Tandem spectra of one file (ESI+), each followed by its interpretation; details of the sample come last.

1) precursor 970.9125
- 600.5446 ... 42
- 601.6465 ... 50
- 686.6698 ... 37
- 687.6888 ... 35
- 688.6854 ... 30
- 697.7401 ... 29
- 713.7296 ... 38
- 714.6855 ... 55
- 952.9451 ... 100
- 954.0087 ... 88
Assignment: Best ion formula, uncertain: C63H120NO5+. Observed at 73.7 min.

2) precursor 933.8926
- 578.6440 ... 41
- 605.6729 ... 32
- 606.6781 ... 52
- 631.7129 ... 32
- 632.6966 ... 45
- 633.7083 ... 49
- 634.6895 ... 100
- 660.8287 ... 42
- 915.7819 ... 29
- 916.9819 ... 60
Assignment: Tentatively the lipid Cer 59:3;O4 (C59H113NO5, [M+NH4]+). Observed at 73.6 min.
Fragment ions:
- 605.6729: C41H85N2+
- 631.7129: C45H91+
- 634.6895: C43H88NO+

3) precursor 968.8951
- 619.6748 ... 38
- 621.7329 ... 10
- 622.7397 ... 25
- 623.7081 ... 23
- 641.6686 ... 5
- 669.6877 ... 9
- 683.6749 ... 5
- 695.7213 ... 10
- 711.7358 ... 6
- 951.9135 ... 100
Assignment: Best ion formula, uncertain: C63H118NO5+. A better scan would help confirm this. Observed at 73.3 min.

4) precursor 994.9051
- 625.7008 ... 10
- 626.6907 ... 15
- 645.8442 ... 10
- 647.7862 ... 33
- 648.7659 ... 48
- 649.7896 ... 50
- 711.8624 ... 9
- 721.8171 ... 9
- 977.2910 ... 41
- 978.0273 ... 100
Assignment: Best ion formula, uncertain: C65H118NO5+. What was isolated is the M+2 isotope of that ion. Observed at 73.3 min.

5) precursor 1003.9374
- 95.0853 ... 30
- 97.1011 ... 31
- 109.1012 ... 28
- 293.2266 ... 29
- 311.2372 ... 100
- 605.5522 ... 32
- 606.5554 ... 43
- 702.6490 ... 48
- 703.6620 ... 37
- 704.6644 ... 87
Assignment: Best ion formula, uncertain: C64H124NO6+. Observed at 73.8 min.

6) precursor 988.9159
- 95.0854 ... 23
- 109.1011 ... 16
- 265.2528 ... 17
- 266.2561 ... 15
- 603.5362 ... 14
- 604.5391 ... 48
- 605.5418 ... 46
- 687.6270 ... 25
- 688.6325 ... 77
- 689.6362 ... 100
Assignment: Best ion formula, uncertain: C63H120NO6+. What was isolated is the M+2 isotope of that ion. Observed at 73.1 min.

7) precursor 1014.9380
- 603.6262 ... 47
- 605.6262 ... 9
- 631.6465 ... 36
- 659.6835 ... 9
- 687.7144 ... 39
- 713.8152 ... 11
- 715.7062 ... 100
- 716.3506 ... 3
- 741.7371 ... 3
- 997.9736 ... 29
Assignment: Best ion formula, uncertain: C65H124NO6+. Observed at 73.6 min.

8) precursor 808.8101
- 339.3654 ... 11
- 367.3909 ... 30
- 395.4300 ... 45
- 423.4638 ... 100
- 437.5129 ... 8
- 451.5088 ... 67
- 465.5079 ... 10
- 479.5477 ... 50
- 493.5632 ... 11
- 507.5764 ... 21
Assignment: Best ion formula, uncertain: C52H106NO4+. A better scan would help confirm this. Some main peaks are unassigned, so the spectrum may be mixed. Observed at 73.7 min.

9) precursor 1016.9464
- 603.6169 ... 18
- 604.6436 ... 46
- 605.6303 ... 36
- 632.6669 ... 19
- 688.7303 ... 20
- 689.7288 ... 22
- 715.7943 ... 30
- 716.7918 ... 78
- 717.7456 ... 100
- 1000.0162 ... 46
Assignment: Best ion formula, uncertain: C65H124NO6+. What was isolated is the M+2 isotope of that ion. Observed at 73.7 min.

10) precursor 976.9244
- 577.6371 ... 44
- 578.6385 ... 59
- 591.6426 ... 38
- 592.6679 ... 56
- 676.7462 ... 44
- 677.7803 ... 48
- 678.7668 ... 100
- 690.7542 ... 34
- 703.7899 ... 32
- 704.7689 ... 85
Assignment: Best ion formula, uncertain: C62H122NO6+. Observed at 74.0 min.

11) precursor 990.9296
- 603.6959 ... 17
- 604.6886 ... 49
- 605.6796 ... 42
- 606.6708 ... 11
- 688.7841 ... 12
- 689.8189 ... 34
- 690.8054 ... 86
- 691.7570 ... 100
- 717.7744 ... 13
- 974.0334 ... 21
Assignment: Best ion formula, uncertain: C63H122NO6+. What was isolated is the M+2 isotope of that ion. Observed at 73.8 min.

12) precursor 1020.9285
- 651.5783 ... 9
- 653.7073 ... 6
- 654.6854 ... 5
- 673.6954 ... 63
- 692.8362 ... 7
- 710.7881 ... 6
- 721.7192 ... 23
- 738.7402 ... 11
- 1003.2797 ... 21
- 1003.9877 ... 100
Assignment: Best ion formula, uncertain: C67H122NO5+. A better scan would help confirm this. Observed at 73.5 min.

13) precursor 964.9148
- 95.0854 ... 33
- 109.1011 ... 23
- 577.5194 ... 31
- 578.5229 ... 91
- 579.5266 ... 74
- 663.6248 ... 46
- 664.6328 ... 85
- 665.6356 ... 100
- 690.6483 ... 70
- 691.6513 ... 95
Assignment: Best ion formula, uncertain: C61H120NO6+. What was isolated is the M+2 isotope of that ion. Observed at 73.7 min.

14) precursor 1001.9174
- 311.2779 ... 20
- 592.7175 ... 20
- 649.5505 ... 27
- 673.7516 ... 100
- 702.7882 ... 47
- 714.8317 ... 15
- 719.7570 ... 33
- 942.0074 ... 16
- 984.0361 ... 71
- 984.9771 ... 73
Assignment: Best ion formula, uncertain: C63H121N2O6+. Another ion of the same compound would help confirm this. Observed at 73.2 min.

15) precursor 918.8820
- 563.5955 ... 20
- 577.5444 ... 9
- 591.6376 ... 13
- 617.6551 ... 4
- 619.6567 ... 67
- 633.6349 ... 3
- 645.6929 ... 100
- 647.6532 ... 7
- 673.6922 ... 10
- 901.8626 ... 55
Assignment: Best ion formula, uncertain: C59H116NO5+. A better scan would help confirm this. Observed at 73.4 min.
Fragment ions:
- 645.6929: C45H89O+
- 901.8626: C59H113O5+ (loss of NH3)

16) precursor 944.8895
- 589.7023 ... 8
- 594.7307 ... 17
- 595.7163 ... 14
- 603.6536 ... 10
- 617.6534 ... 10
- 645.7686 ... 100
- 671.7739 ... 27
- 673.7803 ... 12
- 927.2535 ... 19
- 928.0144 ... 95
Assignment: Best ion formula, uncertain: C61H116NO5+. What was isolated is the M+2 isotope of that ion. Observed at 73.4 min.

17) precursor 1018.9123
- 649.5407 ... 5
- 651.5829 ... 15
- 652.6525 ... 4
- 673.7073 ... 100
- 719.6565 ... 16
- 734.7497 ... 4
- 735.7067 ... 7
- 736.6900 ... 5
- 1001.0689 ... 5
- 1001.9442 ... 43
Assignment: Best ion formula, uncertain: C67H120NO5+. Observed at 73.3 min.
Fragment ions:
- 719.6565: C46H87O5+

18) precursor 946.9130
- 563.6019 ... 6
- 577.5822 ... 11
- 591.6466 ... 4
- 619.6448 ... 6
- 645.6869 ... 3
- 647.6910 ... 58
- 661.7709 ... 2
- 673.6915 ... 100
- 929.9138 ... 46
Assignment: Best ion formula, uncertain: C61H120NO5+. Observed at 73.9 min.

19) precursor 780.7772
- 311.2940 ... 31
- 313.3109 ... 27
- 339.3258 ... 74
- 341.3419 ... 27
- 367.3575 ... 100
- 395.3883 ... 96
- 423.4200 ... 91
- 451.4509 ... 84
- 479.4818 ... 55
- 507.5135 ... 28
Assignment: Best ion formula, uncertain: C50H102NO4+. Observed at 73.1 min.
Fragment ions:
- 311.2940: C20H39O2+
- 313.3109: C20H41O2+
- 339.3258: C22H43O2+
- 341.3419: C22H45O2+
- 367.3575: C24H47O2+
- 395.3883: C26H51O2+
- 423.4200: C28H55O2+
- 451.4509: C30H59O2+
- 479.4818: C32H63O2+
- 507.5135: C34H67O2+

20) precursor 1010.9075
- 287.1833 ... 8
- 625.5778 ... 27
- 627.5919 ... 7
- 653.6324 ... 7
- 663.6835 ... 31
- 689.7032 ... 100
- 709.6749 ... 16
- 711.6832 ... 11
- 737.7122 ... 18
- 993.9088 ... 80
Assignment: Best ion formula, uncertain: C65H120NO6+. Observed at 73.1 min.
Fragment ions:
- 625.5778: C39H77O5+
- 627.5919: C39H79O5+
- 663.6835: C48H87+
- 709.6749: C48H87NO2+•
- 993.9088: C65H119NO5+•

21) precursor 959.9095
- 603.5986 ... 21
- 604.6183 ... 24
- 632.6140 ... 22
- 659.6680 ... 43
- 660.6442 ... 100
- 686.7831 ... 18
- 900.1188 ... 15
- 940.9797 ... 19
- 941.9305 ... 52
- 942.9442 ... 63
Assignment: Best ion formula, uncertain: C61H119N2O5+. Another ion of the same compound would help confirm this. Observed at 73.6 min.

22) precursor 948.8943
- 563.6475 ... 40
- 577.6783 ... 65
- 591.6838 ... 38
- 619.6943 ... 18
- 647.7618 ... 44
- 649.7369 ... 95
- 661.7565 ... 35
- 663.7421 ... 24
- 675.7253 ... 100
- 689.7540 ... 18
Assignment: Best ion formula, uncertain: C60H118NO6+. Observed at 73.4 min.

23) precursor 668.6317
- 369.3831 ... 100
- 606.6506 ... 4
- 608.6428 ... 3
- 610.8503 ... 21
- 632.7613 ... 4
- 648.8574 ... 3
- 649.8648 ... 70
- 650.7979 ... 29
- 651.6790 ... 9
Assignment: Composition C45H82NO2+; not identified further. A better scan would help confirm this. Observed at 73.2 min.

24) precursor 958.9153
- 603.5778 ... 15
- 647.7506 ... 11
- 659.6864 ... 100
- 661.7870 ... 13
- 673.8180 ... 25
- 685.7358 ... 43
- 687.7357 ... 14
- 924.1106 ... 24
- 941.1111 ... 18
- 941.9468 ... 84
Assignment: Best ion formula, uncertain: C62H120NO5+. A better scan would help confirm this. Observed at 73.9 min.

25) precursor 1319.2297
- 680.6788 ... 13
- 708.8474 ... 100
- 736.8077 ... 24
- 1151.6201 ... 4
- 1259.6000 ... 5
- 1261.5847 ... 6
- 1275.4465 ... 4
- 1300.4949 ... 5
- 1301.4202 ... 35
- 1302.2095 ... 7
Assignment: Best ion formula, uncertain: C90H160NO4+. Another ion of the same compound would help confirm this. Some main peaks are unassigned, so the spectrum may be mixed. Observed at 73.3 min.

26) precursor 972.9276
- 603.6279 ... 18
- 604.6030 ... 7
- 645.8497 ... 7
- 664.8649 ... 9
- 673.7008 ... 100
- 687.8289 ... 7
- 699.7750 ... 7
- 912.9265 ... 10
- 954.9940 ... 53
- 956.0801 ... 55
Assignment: Best ion formula, uncertain: C63H122NO5+. A better scan would help confirm this. Observed at 74.0 min.

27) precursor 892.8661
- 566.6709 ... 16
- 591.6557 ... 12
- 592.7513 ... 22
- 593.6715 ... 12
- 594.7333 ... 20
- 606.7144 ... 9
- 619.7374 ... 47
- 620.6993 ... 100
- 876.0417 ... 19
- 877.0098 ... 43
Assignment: Best ion formula, uncertain: C57H114NO5+. A better scan would help confirm this. Observed at 73.5 min.

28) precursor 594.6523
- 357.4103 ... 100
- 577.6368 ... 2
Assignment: Best ion formula, uncertain: C40H84NO+. Observed at 74.0 min.

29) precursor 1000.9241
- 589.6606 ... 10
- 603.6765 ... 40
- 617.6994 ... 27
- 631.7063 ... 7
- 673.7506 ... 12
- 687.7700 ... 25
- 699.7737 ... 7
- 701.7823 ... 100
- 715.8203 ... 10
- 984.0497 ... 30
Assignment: Best ion formula, uncertain: C64H122NO6+. A better scan would help confirm this. Observed at 73.4 min.

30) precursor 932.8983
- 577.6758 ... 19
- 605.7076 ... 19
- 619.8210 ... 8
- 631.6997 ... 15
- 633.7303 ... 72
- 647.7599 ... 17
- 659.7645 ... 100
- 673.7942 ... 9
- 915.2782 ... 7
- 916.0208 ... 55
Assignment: Best ion formula, uncertain: C60H118NO5+. A better scan would help confirm this. Observed at 73.8 min.

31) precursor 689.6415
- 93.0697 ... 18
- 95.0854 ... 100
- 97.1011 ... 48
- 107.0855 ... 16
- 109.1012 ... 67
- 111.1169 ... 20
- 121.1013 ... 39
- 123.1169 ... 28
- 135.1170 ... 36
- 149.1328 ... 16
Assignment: Best ion formula, uncertain: C45H85O4+. Observed at 73.7 min.
Fragment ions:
- 93.0697: C7H9+
- 95.0854: C7H11+
- 97.1011: C7H13+
- 107.0855: C8H11+
- 109.1012: C8H13+
- 111.1169: C8H15+
- 121.1013: C9H13+
- 123.1169: C9H15+
- 135.1170: C10H15+
- 149.1328: C11H17+

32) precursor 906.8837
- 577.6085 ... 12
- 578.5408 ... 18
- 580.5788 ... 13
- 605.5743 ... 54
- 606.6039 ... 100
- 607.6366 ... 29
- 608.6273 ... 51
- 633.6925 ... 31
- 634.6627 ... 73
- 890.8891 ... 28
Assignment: Best ion formula, uncertain: C58H116NO5+. A better scan would help confirm this. Observed at 73.9 min.

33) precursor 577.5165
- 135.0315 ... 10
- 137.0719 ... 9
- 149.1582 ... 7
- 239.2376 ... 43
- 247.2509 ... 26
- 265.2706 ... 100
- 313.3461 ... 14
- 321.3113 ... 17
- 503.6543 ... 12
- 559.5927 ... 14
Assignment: Composition C37H69O4+; not identified further. A better scan would help confirm this. Some main peaks are unassigned, so the spectrum may be mixed. Observed at 73.6 min.

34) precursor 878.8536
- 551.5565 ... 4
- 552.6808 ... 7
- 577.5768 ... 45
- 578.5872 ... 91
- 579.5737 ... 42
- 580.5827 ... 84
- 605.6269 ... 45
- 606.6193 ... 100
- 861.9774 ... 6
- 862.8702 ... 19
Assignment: Best ion formula, uncertain: C56H112NO5+. A better scan would help confirm this. Observed at 73.3 min.
Fragment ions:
- 578.5872: C38H76NO2+
- 579.5737: C38H75O3+
- 606.6193: C40H80NO2+

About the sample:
Organism or sample type: Homo sapiens
MS platform: LTQ Orbitrap Velos
Preparation in this study: MPLEx chloroform/methanol extraction; lipid (organic) phase dried and analysed by LC-MS/MS in positive mode on an LTQ Orbitrap Velos.
Time: 12 hours
Material: Calu-3 2B4 cells
Treatment: MERS-CoV delta16 mutant infection
Method: lipidomics, positive mode
Project: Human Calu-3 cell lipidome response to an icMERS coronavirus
